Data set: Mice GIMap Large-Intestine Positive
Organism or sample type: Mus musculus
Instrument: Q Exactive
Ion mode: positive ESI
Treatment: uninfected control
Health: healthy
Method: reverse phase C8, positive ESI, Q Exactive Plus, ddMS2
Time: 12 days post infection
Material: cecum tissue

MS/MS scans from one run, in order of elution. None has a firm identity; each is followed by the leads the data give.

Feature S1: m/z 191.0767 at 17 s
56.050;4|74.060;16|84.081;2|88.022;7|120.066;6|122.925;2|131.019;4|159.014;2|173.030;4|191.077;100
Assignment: Low-mass fragments fit 120.066 C4H10NO3+. Formula: undetermined. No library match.

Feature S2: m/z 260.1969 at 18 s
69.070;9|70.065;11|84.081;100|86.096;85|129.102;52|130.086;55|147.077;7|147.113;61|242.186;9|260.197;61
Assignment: Likely formula C12H25N3O3 ([M+H]+, ion C12H26N3O3+).
Candidates for C12H25N3O3 [M+H]+, with the chance of each: 20% isoleucyl-lysine, CCC(C)C(N)C(=O)NC(CCCCN)C(=O)O | 12% leucyllysine, CC(C)CC(N)C(=O)NC(CCCCN)C(=O)O | 68% something else
Assigned peaks: 260.197 C12H26N3O3+ precursor | 242.186 C12H24N3O2+ (loss of H2O) | 147.113 C6H15N2O2+ | 147.077 C5H11N2O3+ | 130.086 C6H12NO2+ | 129.102 C6H13N2O+ | 86.096 C5H12N+ | 84.081 C5H10N+ | 70.065 C4H8N+ | 69.070 C5H9+

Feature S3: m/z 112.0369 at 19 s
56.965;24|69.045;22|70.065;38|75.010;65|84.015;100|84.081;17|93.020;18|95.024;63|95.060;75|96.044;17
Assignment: Ion formula probably C3H7NNaO2+. Possibly formed in the source.

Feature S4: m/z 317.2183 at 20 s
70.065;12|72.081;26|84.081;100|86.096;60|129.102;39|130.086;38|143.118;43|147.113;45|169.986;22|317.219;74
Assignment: Tentatively isoleucylglycyllysine, CCC(C)C(N)C(=O)NCC(=O)NC(CCCCN)C(=O)O or a related isomer (C14H28N4O4, [M+H]+). Class: Polypeptides.
Candidates for C14H28N4O4 [M+H]+, with the chance of each: 9% leucylglycyllysine, CC(C)CC(N)C(=O)NCC(=O)NC(CCCCN)C(=O)O | 7% isoleucylglycyllysine, CCC(C)C(N)C(=O)NCC(=O)NC(CCCCN)C(=O)O | 4% glycylisoleucyllysine, CCC(C)C(NC(=O)CN)C(=O)NC(CCCCN)C(=O)O | 80% something else
Assigned peaks: 317.219 C14H29N4O4+ precursor | 147.113 C6H15N2O2+ | 143.118 C7H15N2O+ | 130.086 C6H12NO2+ | 129.102 C6H13N2O+ | 86.096 C5H12N+ | 84.081 C5H10N+ | 72.081 C4H10N+ | 70.065 C4H8N+

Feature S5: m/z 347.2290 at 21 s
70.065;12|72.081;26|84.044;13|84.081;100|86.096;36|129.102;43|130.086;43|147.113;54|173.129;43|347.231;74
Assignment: Tentatively serylisoleucyllysine, CCC(C)C(NC(=O)C(N)CO)C(=O)NC(CCCCN)C(=O)O or a related isomer (C15H30N4O5, [M+H]+). Class: Polypeptides.
Candidates for C15H30N4O5 [M+H]+, with the chance of each: 13% isoleucylseryllysine, CCC(C)C(N)C(=O)NC(CO)C(=O)NC(CCCCN)C(=O)O | 9% Leu-Ser-Lys, CC(C)CC(N)C(=O)NC(CO)C(=O)NC(CCCCN)C(=O)O | 6% serylisoleucyllysine, CCC(C)C(NC(=O)C(N)CO)C(=O)NC(CCCCN)C(=O)O | 5% serylleucyllysine, CC(C)CC(NC(=O)C(N)CO)C(=O)NC(CCCCN)C(=O)O | 67% something else
Assigned peaks: 347.231 C15H31N4O5+ precursor | 173.129 C8H17N2O2+ | 147.113 C6H15N2O2+ | 130.086 C6H12NO2+ | 129.102 C6H13N2O+ | 86.096 C5H12N+ | 84.081 C5H10N+ | 84.044 C4H6NO+ | 72.081 C4H10N+ | 70.065 C4H8N+

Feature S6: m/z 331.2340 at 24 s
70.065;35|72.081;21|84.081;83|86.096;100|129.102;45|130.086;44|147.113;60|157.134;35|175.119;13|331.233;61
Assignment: Tentatively alanylisoleucyllysine, CCC(C)C(NC(=O)C(C)N)C(=O)NC(CCCCN)C(=O)O or a related isomer (C15H30N4O4, [M+H]+). Class: Polypeptides.
Candidates for C15H30N4O4 [M+H]+, with the chance of each: 8% alanylisoleucyllysine, CCC(C)C(NC(=O)C(C)N)C(=O)NC(CCCCN)C(=O)O | 6% alanylleucyllysine, CC(C)CC(NC(=O)C(C)N)C(=O)NC(CCCCN)C(=O)O | 86% something else
Assigned peaks: 331.233 C15H31N4O4+ precursor | 175.119 C6H15N4O2+ | 157.134 C8H17N2O+ | 147.113 C6H15N2O2+ | 130.086 C6H12NO2+ | 129.102 C6H13N2O+ | 86.096 C5H12N+ | 84.081 C5H10N+ | 72.081 C4H10N+ | 70.065 C4H8N+

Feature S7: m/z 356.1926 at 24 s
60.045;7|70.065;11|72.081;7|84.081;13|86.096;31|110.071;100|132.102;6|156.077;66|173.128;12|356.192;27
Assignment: Tentatively CC(C)CC(NC(=O)C(N)CO)C(=O)NC(Cc1cnc[nH]1)C(=O)O or a related isomer (C15H25N5O5, [M+H]+).
Assigned peaks: 356.192 C15H26N5O5+ precursor | 173.128 C8H17N2O2+ | 156.077 C6H10N3O2+ | 132.102 C6H14NO2+ | 110.071 C5H8N3+ | 86.096 C5H12N+ | 84.081 C5H10N+ | 72.081 C4H10N+ | 70.065 C4H8N+ | 60.045 C2H6NO+

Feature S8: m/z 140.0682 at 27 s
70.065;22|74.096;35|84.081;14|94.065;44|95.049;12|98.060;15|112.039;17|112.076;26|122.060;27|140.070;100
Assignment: Low-mass fragments fit 98.060 C5H8NO+, 84.081 C5H10N+, 70.065 C4H8N+. Possible markers: 84.081 (lysine or pipecolate immonium), 70.065 (proline immonium). Formula: undetermined. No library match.

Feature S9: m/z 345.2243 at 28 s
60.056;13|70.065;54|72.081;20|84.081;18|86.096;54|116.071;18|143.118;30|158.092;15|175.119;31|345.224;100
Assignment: Tentatively Gly-Ile-Arg, CCC(C)C(NC(=O)CN)C(=O)NC(CCCN=C(N)N)C(=O)O or a related isomer (C14H28N6O4, [M+H]+). Class: Polypeptides.
Assigned peaks: 345.224 C14H29N6O4+ precursor | 175.119 C6H15N4O2+ | 158.092 C6H12N3O2+ | 143.118 C7H15N2O+ | 116.071 C5H10NO2+ | 86.096 C5H12N+ | 84.081 C5H10N+ | 72.081 C4H10N+ | 70.065 C4H8N+

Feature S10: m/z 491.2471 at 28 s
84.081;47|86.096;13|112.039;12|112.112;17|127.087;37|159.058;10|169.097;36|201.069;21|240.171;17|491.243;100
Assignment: Low-mass fragments fit 169.097 C8H13N2O2+, 127.087 C6H11N2O+, 112.112 C7H14N+, 112.039 C5H6NO2+, 86.096 C5H12N+, 84.081 C5H10N+. Possible markers: 86.096 (leucine or isoleucine immonium), 84.081 (lysine or pipecolate immonium). Tentative formulas, best first: C28H35N4O2S+ (100% of fragment height). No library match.

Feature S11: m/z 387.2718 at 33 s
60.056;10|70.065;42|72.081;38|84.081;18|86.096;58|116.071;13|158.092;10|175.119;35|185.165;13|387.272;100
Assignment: Tentatively VIR, CCC(C)C(NC(=O)C(N)C(C)C)C(=O)NC(CCCN=C(N)N)C(=O)O or a related isomer (C17H34N6O4, [M+H]+). Class: Polypeptides.
Candidates for C17H34N6O4 [M+H]+, with the chance of each: 18% VIR, CCC(C)C(NC(=O)C(N)C(C)C)C(=O)NC(CCCN=C(N)N)C(=O)O | 10% valylleucylarginine, CC(C)CC(NC(=O)C(N)C(C)C)C(=O)NC(CCCN=C(N)N)C(=O)O | 72% something else
Assigned peaks: 387.272 C17H35N6O4+ precursor | 185.165 C10H21N2O+ | 175.119 C6H15N4O2+ | 158.092 C6H12N3O2+ | 116.071 C5H10NO2+ | 86.096 C5H12N+ | 84.081 C5H10N+ | 72.081 C4H10N+ | 70.065 C4H8N+

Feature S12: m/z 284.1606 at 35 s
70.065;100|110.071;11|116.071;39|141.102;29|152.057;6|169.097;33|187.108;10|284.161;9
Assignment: Likely Pro-Ala-Pro, CC(NC(=O)C1CCCN1)C(=O)N1CCCC1C(=O)O or a close isomer (C13H21N3O4, [M+H]+).
Candidates for C13H21N3O4 [M+H]+, with the chance of each: 73% Pro-Ala-Pro, CC(NC(=O)C1CCCN1)C(=O)N1CCCC1C(=O)O | 4% Ala-Pro-Pro, CC(N)C(=O)N1CCCC1C(=O)N1CCCC1C(=O)O | 23% something else
Assigned peaks: 284.161 C13H22N3O4+ precursor | 187.108 C8H15N2O3+ (loss of C5H7NO) | 169.097 C8H13N2O2+ | 141.102 C7H13N2O+ | 116.071 C5H10NO2+ | 110.071 C5H8N3+ | 70.065 C4H8N+

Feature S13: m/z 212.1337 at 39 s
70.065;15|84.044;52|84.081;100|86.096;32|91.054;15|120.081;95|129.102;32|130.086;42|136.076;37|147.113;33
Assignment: Formula: undetermined. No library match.

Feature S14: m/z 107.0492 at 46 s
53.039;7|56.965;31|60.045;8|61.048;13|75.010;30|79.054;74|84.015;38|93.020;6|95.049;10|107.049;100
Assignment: The ion is C7H7O+.

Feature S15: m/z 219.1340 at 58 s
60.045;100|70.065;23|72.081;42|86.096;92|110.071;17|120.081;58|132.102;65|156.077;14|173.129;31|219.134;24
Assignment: Likely formula C9H18N2O4 ([M+H]+, ion C9H19N2O4+). Class: Carboxylic acids and derivatives.
Candidates for C9H18N2O4 [M+H]+, with the chance of each: 30% Serylleucine, CC(C)CC(NC(=O)C(N)CO)C(=O)O | 13% Ser-Ile, CCC(C)C(NC(=O)C(N)CO)C(=O)O | 57% something else
Assigned peaks: 219.134 C9H19N2O4+ precursor | 173.129 C8H17N2O2+ (loss of CH2O2) | 132.102 C6H14NO2+ (loss of C3H5NO2) | 120.081 C8H10N+ (loss of CH9NO4) | 86.096 C5H12N+ | 72.081 C4H10N+ | 70.065 C4H8N+ | 60.045 C2H6NO+

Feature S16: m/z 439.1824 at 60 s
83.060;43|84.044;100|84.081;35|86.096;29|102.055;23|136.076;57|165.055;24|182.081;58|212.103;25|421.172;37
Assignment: Tentatively Gln-Glu-Tyr, NC(=O)CCC(N)C(=O)NC(CCC(=O)O)C(=O)NC(Cc1ccc(O)cc1)C(=O)O or a related isomer (C19H26N4O8, [M+H]+).
Candidates for C19H26N4O8 [M+H]+, with the chance of each: 36% Gln-Glu-Tyr, NC(=O)CCC(N)C(=O)NC(CCC(=O)O)C(=O)NC(Cc1ccc(O)cc1)C(=O)O | 15% Glu-Gln-Tyr, NC(=O)CCC(NC(=O)C(N)CCC(=O)O)C(=O)NC(Cc1ccc(O)cc1)C(=O)O | 49% something else
Assigned peaks: 421.172 C19H25N4O7+ (loss of H2O) | 212.103 C9H14N3O3+ | 182.081 C9H12NO3+ | 165.055 C9H9O3+ | 136.076 C8H10NO+ | 102.055 C4H8NO2+ | 86.096 C5H12N+ | 84.081 C5H10N+ | 84.044 C4H6NO+ | 83.060 C4H7N2+

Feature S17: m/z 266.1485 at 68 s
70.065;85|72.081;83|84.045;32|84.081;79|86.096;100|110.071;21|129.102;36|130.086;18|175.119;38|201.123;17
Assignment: Low-mass fragments fit 130.086 C6H12NO2+, 129.102 C6H13N2O+, 110.071 C5H8N3+, 86.096 C5H12N+, 84.081 C5H10N+, 84.045 C4H6NO+, 72.081 C4H10N+, 70.065 C4H8N+. Possible markers: 110.071 (histidine immonium), 86.096 (leucine or isoleucine immonium), 84.081 (lysine or pipecolate immonium). Formula: undetermined. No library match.

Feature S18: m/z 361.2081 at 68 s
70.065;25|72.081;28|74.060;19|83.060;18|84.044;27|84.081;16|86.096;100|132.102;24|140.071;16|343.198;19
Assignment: Tentatively Ile-Gln-Thr, CCC(C)C(N)C(=O)NC(CCC(N)=O)C(=O)NC(C(=O)O)C(C)O or a related isomer (C15H28N4O6, [M+H]+).
Candidates for C15H28N4O6 [M+H]+, with the chance of each: 25% Ile-Gln-Thr, CCC(C)C(N)C(=O)NC(CCC(N)=O)C(=O)NC(C(=O)O)C(C)O | 7% Leu-Gln-Thr, CC(C)CC(N)C(=O)NC(CCC(N)=O)C(=O)NC(C(=O)O)C(C)O | 68% something else
Assigned peaks: 343.198 C15H27N4O5+ (loss of H2O) | 140.071 C7H10NO2+ | 132.102 C6H14NO2+ | 86.096 C5H12N+ | 84.081 C5H10N+ | 84.044 C4H6NO+ | 83.060 C4H7N2+ | 74.060 C3H8NO+ | 72.081 C4H10N+ | 70.065 C4H8N+

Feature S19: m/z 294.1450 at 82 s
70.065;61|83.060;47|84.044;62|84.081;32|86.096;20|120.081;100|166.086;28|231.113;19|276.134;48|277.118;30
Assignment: Tentatively Gln-Phe, NC(=O)CCC(N)C(=O)NC(Cc1ccccc1)C(=O)O or a related isomer (C14H19N3O4, [M+H]+).
Candidates for C14H19N3O4 [M+H]+, with the chance of each: 66% Gln-Phe, NC(=O)CCC(N)C(=O)NC(Cc1ccccc1)C(=O)O | 34% something else
Assigned peaks: 277.118 C14H17N2O4+ (loss of NH3) | 276.134 C14H18N3O3+ (loss of H2O) | 231.113 C13H15N2O2+ (loss of CH5NO2) | 166.086 C9H12NO2+ | 120.081 C8H10N+ | 86.096 C5H12N+ | 84.081 C5H10N+ | 84.044 C4H6NO+ | 83.060 C4H7N2+ | 70.065 C4H8N+

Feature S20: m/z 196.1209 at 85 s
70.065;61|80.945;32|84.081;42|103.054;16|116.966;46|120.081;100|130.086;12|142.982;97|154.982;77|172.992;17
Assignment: Low-mass fragments fit 130.086 C6H12NO2+, 120.081 C8H10N+. Possible markers: 120.081 (phenylalanine immonium). Formula: undetermined. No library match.

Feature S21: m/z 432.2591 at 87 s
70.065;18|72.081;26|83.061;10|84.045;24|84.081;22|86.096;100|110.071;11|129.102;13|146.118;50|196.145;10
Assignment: Low-mass fragments fit 146.118 C7H16NO2+, 129.102 C6H13N2O+, 110.071 C5H8N3+, 86.096 C5H12N+, 84.081 C5H10N+, 84.045 C4H6NO+, 83.061 C4H7N2+, 72.081 C4H10N+, 70.065 C4H8N+. Possible markers: 86.096 (leucine or isoleucine immonium), 84.081 (lysine or pipecolate immonium), 84.045 (glutamate or glutamine fragment). Formula: undetermined. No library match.

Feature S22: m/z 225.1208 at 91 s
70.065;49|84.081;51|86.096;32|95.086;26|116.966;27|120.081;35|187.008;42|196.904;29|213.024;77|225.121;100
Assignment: Ion formula probably C9H18N2NaO3+. This ion alone may not settle the call.
Assigned peaks: 225.121 C9H18N2NaO3+ precursor | 120.081 C8H10N+ | 95.086 C7H11+ | 86.096 C5H12N+ | 84.081 C5H10N+ | 70.065 C4H8N+

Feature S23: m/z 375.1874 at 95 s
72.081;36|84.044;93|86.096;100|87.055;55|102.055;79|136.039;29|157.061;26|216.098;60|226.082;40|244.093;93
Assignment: Tentatively Asn-Glu-Ile, CCC(C)C(NC(=O)C(CCC(=O)O)NC(=O)C(N)CC(N)=O)C(=O)O or a related isomer (C15H26N4O7, [M+H]+).
Candidates for C15H26N4O7 [M+H]+, with the chance of each: 34% Asn-Glu-Ile, CCC(C)C(NC(=O)C(CCC(=O)O)NC(=O)C(N)CC(N)=O)C(=O)O | 3% Asn-Glu-Leu, CC(C)CC(NC(=O)C(CCC(=O)O)NC(=O)C(N)CC(N)=O)C(=O)O | 63% something else
Assigned peaks: 244.093 C9H14N3O5+ | 226.082 C9H12N3O4+ | 216.098 C8H14N3O4+ | 157.061 C6H9N2O3+ | 136.039 C7H6NO2+ | 102.055 C4H8NO2+ | 87.055 C3H7N2O+ | 86.096 C5H12N+ | 84.044 C4H6NO+ | 72.081 C4H10N+

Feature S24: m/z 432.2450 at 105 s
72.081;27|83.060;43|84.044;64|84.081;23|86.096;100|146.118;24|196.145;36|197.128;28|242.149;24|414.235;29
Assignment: Ion formula probably C18H34N5O7+.
Assigned peaks: 414.235 C18H32N5O6+ (loss of H2O) | 242.149 C11H20N3O3+ | 197.128 C10H17N2O2+ | 196.145 C10H18N3O+ | 146.118 C7H16NO2+ | 86.096 C5H12N+ | 84.081 C5H10N+ | 84.044 C4H6NO+ | 83.060 C4H7N2+ | 72.081 C4H10N+

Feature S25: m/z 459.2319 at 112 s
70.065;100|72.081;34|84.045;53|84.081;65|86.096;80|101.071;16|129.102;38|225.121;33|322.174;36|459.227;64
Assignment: Low-mass fragments fit 129.102 C6H13N2O+, 101.071 C4H9N2O+, 86.096 C5H12N+, 84.081 C5H10N+, 84.045 C4H6NO+, 72.081 C4H10N+, 70.065 C4H8N+. Possible markers: 86.096 (leucine or isoleucine immonium), 84.081 (lysine or pipecolate immonium), 84.045 (glutamate or glutamine fragment). Formula: undetermined. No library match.

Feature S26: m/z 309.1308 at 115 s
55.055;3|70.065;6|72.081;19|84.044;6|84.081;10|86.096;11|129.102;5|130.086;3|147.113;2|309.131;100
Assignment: Low-mass fragments fit 147.113 C6H15N2O2+, 130.086 C6H12NO2+, 129.102 C6H13N2O+, 86.096 C5H12N+, 84.081 C5H10N+, 84.044 C4H6NO+, 72.081 C4H10N+, 70.065 C4H8N+, 55.055 C4H7+. Possible markers: 86.096 (leucine or isoleucine immonium), 84.081 (lysine or pipecolate immonium), 84.044 (glutamate or glutamine fragment). Tentative formulas, best first: C12H17N6O4+ (97% of fragment height). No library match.

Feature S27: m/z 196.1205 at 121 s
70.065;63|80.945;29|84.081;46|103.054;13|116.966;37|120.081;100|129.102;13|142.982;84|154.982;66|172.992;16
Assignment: Low-mass fragments fit 129.102 C6H13N2O+, 120.081 C8H10N+. Possible markers: 120.081 (phenylalanine immonium). Formula: undetermined. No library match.

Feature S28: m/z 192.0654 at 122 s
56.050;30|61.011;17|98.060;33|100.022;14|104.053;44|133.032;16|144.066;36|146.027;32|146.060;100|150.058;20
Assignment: Tentatively 5-hydroxyindole-3-acetic acid, O=C(O)Cc1c[nH]c2ccc(O)cc12 or a related isomer (C10H9NO3, [M+H]+).

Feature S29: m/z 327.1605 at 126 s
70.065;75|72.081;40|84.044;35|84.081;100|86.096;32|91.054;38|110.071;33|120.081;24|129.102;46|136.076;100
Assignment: Low-mass fragments fit 129.102 C6H13N2O+, 120.081 C8H10N+, 110.071 C5H8N3+, 91.054 C7H7+, 86.096 C5H12N+, 84.081 C5H10N+, 84.044 C4H6NO+, 72.081 C4H10N+, 70.065 C4H8N+. Possible markers: 120.081 (phenylalanine immonium), 110.071 (histidine immonium), 91.054 (benzyl or tropylium). Formula: undetermined. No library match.

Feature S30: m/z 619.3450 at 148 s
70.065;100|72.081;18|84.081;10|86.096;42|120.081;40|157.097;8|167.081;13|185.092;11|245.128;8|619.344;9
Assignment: Likely formula C30H46N6O8 ([M+H]+, ion C30H47N6O8+).
Candidates for C30H46N6O8 [M+H]+, with the chance of each: 10% CC(C)CC(NC(=O)C(CO)NC(=O)C1CCCN1C(=O)C(N)Cc1ccccc1)C(=O)NC(C(=O)NCC(=O)O)C(C)C (in silico) | 3% CCC(C)C(NC(=O)C(CO)NC(=O)C1CCCN1C(=O)C(N)Cc1ccccc1)C(=O)NC(C(=O)NCC(=O)O)C(C)C (in silico) | 87% something else
Assigned peaks: 619.344 C30H47N6O8+ precursor | 245.128 C14H17N2O2+ | 185.092 C8H13N2O3+ | 167.081 C8H11N2O2+ | 157.097 C7H13N2O2+ | 120.081 C8H10N+ | 86.096 C5H12N+ | 84.081 C5H10N+ | 72.081 C4H10N+ | 70.065 C4H8N+

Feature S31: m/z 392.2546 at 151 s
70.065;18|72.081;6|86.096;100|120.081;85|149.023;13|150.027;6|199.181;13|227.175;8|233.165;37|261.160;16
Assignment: Tentatively Leu-Phe-Ile, CCC(C)C(NC(=O)C(Cc1ccccc1)NC(=O)C(N)CC(C)C)C(=O)O or a related isomer (C21H33N3O4, [M+H]+).
Candidates for C21H33N3O4 [M+H]+, with the chance of each: 9% Ile-Phe-Ile, CCC(C)C(N)C(=O)NC(Cc1ccccc1)C(=O)NC(C(=O)O)C(C)CC | 7% Leu-Phe-Ile, CCC(C)C(NC(=O)C(Cc1ccccc1)NC(=O)C(N)CC(C)C)C(=O)O | 5% Leu-Phe-Leu, CC(C)CC(N)C(=O)NC(Cc1ccccc1)C(=O)NC(CC(C)C)C(=O)O | 3% Ile-Phe-Leu, CCC(C)C(N)C(=O)NC(Cc1ccccc1)C(=O)NC(CC(C)C)C(=O)O | 76% something else
Assigned peaks: 261.160 C15H21N2O2+ | 233.165 C14H21N2O+ | 227.175 C12H23N2O2+ | 199.181 C11H23N2O+ | 149.023 C8H5O3+ | 120.081 C8H10N+ | 86.096 C5H12N+ | 72.081 C4H10N+ | 70.065 C4H8N+

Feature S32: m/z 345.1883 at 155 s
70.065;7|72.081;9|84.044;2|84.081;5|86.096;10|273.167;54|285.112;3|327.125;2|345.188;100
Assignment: Low-mass fragments fit 86.096 C5H12N+, 84.081 C5H10N+, 72.081 C4H10N+, 70.065 C4H8N+. Possible markers: 86.096 (leucine or isoleucine immonium). Formula: undetermined. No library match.

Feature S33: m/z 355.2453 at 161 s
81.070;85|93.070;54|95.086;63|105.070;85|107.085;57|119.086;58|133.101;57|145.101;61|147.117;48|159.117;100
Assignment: Low-mass fragments fit 159.117 C12H15+, 147.117 C11H15+, 145.101 C11H13+, 133.101 C10H13+, 119.086 C9H11+, 107.085 C8H11+, 105.070 C8H9+, 95.086 C7H11+, 93.070 C7H9+, 81.070 C6H9+. Tentative formulas, best first: C24H35S+ (96% of fragment height). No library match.

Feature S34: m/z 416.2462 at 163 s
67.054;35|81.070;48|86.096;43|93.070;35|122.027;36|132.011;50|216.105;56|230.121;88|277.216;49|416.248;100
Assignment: Likely formula C21H37NO5S ([M+H]+, ion C21H38NO5S+). This scan alone may not settle the call.
Assigned peaks: 416.248 C21H38NO5S+ precursor | 277.216 C18H29O2+ | 230.121 C11H20NO2S+ | 216.105 C10H18NO2S+ | 132.011 C4H6NO2S+ | 122.027 C3H8NO2S+ | 93.070 C7H9+ | 86.096 C5H12N+ | 81.070 C6H9+ | 67.054 C5H7+
